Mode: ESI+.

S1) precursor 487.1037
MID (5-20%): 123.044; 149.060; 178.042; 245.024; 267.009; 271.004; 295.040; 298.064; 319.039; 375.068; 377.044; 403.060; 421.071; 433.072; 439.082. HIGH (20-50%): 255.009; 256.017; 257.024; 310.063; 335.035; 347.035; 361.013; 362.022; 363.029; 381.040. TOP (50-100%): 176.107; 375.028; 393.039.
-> Reads as metal adduct ion. Elutes at 3.8 min.

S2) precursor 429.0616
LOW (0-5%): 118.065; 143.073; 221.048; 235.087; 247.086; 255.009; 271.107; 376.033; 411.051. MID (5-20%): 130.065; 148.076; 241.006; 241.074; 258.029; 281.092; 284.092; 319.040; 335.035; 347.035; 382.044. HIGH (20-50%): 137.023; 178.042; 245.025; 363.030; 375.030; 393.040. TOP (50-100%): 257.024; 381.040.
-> Reads as metal adduct ion. Elutes at 3.8 min.

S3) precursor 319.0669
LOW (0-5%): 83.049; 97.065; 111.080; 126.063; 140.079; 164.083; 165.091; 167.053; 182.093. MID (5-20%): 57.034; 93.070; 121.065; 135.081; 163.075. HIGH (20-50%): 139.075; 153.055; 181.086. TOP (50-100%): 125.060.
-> By mass alone: 153.055 C8H9O3+, 125.060 C7H9O2+, 93.070 C7H9+, 57.034 C3H5O+. Formula candidates: C12H15O10+ (score 0.23, explains 87%). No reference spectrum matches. Elutes at 3.8 min.

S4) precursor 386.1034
LOW (0-5%): 123.044; 123.080; 125.060 [C7H9O2+]; 139.074; 140.014 [C4H7NNaOS+]; 141.022 [C3H9O4S+]; 151.073; 161.057; 163.075; 183.102 [C10H15O3+]; 187.074; 207.028; 230.025; 245.151; 269.027 [C15H9O3S+]. MID (5-20%): 146.034; 203.068 [C10H12NaO3+]; 204.075 [C10H13NaO3+•]; 204.966; 205.017 [C7H9O5S+]; 205.974; 219.063 [C10H12NaO4+]; 247.167; 261.106; 337.159; 368.092 [C18H19NNaO4S+ (H2O lost)]. TOP (50-100%): 206.025 [C8H9NNaO2S+]; 386.104 [C18H21NNaO5S+ precursor].
-> Tentative composition C18H21NNaO5S+. Elutes at 3.8 min.

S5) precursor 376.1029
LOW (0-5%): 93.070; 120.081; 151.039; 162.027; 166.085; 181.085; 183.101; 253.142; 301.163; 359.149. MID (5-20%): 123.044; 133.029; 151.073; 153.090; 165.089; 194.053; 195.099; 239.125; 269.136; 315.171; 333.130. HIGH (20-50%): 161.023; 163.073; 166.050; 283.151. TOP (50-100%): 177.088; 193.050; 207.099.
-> C18H18NO8+; most likely C18H17NO8 as [M+H]+. No structure assigned. Much of the strong signal is not assigned to this ion. Elutes at 3.8 min.

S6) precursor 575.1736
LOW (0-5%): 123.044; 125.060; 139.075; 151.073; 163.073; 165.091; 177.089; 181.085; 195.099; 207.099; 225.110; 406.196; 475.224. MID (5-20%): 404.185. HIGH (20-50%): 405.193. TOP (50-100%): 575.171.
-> By mass alone: 165.091 C10H13O2+, 125.060 C7H9O2+, 123.044 C7H7O2+. No formula scored well. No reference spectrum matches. Elutes at 3.8 min.

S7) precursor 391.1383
LOW (0-5%): 123.044; 137.060 [C8H9O2+]; 150.027; 151.073; 153.089; 163.074; 165.090; 177.053; 177.089; 183.101; 206.079; 215.106; 244.105; 257.117; 279.095; 285.112; 303.123; 313.107. MID (5-20%): 57.070 [C4H9+]; 71.086 [C5H11+]; 167.034 [C8H7O4+]; 272.100; 332.121. HIGH (20-50%): 243.102 [C15H15O3+]; 391.138 [C20H23O8+ precursor]. TOP (50-100%): 149.023 [C8H5O3+]; 271.097 [C16H15O4+]; 331.118 [C18H19O6+ (C2H4O2 lost)].
-> Tentative composition C20H23O8+. A better scan would help confirm this. Elutes at 3.8 min.

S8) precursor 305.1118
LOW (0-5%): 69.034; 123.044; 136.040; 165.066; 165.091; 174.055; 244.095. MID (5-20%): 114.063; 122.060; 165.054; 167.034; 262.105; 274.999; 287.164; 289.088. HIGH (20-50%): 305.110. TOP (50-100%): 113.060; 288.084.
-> Losses from the precursor: NH3 to 288.084, HNCO to 262.105. By mass alone: 122.060 C7H8NO+, 113.060 C6H9O2+. Formula candidates: C13H18N2NaO5+ (score 0.18, explains 79%); C13H16F3N2O3+ (score 0.10, explains 70%). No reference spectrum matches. Elutes at 3.9 min.

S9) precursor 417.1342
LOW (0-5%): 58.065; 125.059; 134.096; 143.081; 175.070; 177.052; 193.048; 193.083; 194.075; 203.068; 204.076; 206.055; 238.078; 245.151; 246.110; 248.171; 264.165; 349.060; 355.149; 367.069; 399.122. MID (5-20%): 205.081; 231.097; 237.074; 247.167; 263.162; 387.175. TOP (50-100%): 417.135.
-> Tentative composition C20H26NaO6S+. This ion alone may not settle the call. Elutes at 3.9 min.

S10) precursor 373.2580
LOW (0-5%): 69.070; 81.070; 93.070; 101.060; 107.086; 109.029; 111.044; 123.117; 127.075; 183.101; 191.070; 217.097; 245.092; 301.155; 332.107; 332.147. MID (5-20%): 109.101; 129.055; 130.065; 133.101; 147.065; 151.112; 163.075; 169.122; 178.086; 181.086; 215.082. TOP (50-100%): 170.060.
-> Tentative composition C20H37O6+. Much of the strong signal is not assigned to this ion. Elutes at 3.9 min.

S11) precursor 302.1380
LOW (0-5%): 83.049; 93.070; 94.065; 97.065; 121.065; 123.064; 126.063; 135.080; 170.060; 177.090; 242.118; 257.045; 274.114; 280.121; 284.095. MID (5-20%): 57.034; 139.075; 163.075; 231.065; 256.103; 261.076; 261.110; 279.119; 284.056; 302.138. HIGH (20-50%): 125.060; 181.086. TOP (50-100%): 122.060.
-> By mass alone: 139.075 C8H11O2+, 125.060 C7H9O2+, 122.060 C7H8NO+, 57.034 C3H5O+. Formula candidates: C17H20NO4+ (score 0.15, explains 64%). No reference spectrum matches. Elutes at 3.9 min.

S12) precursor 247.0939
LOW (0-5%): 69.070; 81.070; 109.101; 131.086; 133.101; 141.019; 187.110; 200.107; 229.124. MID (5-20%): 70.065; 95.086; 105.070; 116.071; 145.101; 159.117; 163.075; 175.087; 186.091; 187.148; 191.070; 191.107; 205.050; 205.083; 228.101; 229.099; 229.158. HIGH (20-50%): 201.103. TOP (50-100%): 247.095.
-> Losses from the precursor: C2H2O to 205.083. By mass alone: 145.101 C11H13+, 141.019 C6H5O4+, 133.101 C10H13+, 131.086 C10H11+, 116.071 C5H10NO2+, 109.101 C8H13+, 105.070 C8H9+, 95.086 C7H11+, 81.070 C6H9+, 70.065 C4H8N+, 69.070 C5H9+. Often a marker: 70.065 (proline immonium); isomers are possible. No formula scored well. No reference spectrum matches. Elutes at 4.0 min.

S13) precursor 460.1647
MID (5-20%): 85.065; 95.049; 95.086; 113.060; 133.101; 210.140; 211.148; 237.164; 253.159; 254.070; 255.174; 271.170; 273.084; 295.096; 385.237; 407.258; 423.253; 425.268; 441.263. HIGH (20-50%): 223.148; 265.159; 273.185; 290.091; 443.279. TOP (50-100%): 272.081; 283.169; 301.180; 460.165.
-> By mass alone: 133.101 C10H13+, 113.060 C6H9O2+, 95.086 C7H11+, 95.049 C6H7O+, 85.065 C5H9O+. Formula candidates: C20H32NO7P2+ (score 0.10, explains 78%). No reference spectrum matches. Elutes at 4.0 min.

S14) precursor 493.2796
MID (5-20%): 95.049 [C6H7O+]; 223.145; 267.138 [C18H19O2+]; 297.149; 327.196 [C21H27O3+]; 333.170 [C19H25O5+]; 399.217 [C24H31O5+ (C3H10O3 lost)]; 417.226 [C24H33O6+ (C3H8O2 lost)]; 440.250. HIGH (20-50%): 67.054 [C5H7+]; 131.086 [C10H11+]; 207.117 [C16H15+]; 237.163 [C18H21+]; 241.155; 269.150; 279.174; 285.149 [C18H21O3+]; 297.185 [C20H25O2+]; 309.185; 315.159 [C19H23O4+]; 345.206 [C21H29O4+]; 421.236 [C27H33O4+ (H8O4 lost)]. TOP (50-100%): 85.065 [C5H9O+]; 113.060 [C6H9O2+]; 439.247 [C27H35O5+ (3 H2O lost)]; 457.258 [C27H37O6+ (2 H2O lost)]; 475.269 [C27H39O7+ (H2O lost)]; 493.279 [C27H41O8+ precursor].
-> C27H41O8+; most likely C27H40O8 as [M+H]+. No structure assigned. Elutes at 4.0 min.

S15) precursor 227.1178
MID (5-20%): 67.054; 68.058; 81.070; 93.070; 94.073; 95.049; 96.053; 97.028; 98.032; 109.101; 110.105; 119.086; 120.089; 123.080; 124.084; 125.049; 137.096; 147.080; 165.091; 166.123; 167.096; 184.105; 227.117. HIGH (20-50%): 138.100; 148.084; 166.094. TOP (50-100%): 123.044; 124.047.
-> Tentative composition C14H15N2O+. This ion alone may not settle the call. Much of the strong signal is not assigned to this ion. Elutes at 4.0 min.

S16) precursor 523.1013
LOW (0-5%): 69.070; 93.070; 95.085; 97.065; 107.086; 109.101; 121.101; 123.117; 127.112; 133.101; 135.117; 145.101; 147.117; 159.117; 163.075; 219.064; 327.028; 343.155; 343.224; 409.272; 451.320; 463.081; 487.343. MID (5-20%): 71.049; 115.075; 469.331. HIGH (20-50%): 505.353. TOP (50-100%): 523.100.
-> By mass alone: 159.117 C12H15+, 147.117 C11H15+, 145.101 C11H13+, 135.117 C10H15+, 133.101 C10H13+, 127.112 C8H15O+, 123.117 C9H15+, 121.101 C9H13+, 115.075 C6H11O2+, 109.101 C8H13+, 107.086 C8H11+, 97.065 C6H9O+, 95.085 C7H11+, 93.070 C7H9+, 71.049 C4H7O+, 69.070 C5H9+. No formula scored well. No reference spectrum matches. Elutes at 4.0 min.

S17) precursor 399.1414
LOW (0-5%): 139.076; 163.075; 204.071; 260.089; 337.159; 381.177. MID (5-20%): 125.060 [C7H9O2+]; 220.066; 221.079 [C10H14NaO4+]. HIGH (20-50%): 203.068 [C10H12NaO3+]. TOP (50-100%): 219.063 [C10H12NaO4+]; 399.141 [C20H24NaO7+ precursor].
-> C20H24NaO7+; most likely C20H24O7 as [M+Na]+. No structure assigned. Elutes at 4.0 min.

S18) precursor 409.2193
LOW (0-5%): 93.070 [C7H9+]; 95.086; 111.080; 135.081; 137.060; 198.117; 315.156; 377.194 [C19H30NaO6+ (CH4O lost)]. MID (5-20%): 57.034 [C3H5O+]; 139.075 [C8H11O2+]; 153.091 [C9H13O2+]; 163.075 [C10H11O2+]; 169.032; 183.099 [C8H16NaO3+]; 195.099 [C9H16NaO3+]; 210.113; 215.128 [C11H19O4+]; 227.125 [C10H20NaO4+]; 271.167 [C16H24NaO2+]; 345.168; 392.114; 409.219 [C20H34NaO7+ precursor]. HIGH (20-50%): 123.044 [C7H7O2+]; 125.060 [C7H9O2+]; 165.089 [C8H14NaO2+]; 181.086 [C10H13O3+]. TOP (50-100%): 151.073 [C7H12NaO2+]; 197.115 [C9H18NaO3+].
-> Tentative composition C20H34NaO7+. A better scan would help confirm this. Elutes at 4.1 min.

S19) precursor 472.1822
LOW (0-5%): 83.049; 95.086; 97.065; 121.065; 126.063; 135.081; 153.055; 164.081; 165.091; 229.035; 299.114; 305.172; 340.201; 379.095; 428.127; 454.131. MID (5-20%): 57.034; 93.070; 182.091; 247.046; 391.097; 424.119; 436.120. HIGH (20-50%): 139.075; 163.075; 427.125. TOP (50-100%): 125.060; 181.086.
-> Losses from the precursor: C2H7N to 427.125. By mass alone: 139.075 C8H11O2+, 125.060 C7H9O2+, 93.070 C7H9+, 57.034 C3H5O+. No formula scored well. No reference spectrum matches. Elutes at 4.1 min.

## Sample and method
Species: Alternaria
Acquired on: Q Exactive
Extract: ethyl acetate
Time: 3 weeks
Method: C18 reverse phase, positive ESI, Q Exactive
Material: fungal culture extract
Data set: Chemical and Genetic Fungal Diversity
Keywords: LCMS, ALTERNARIA
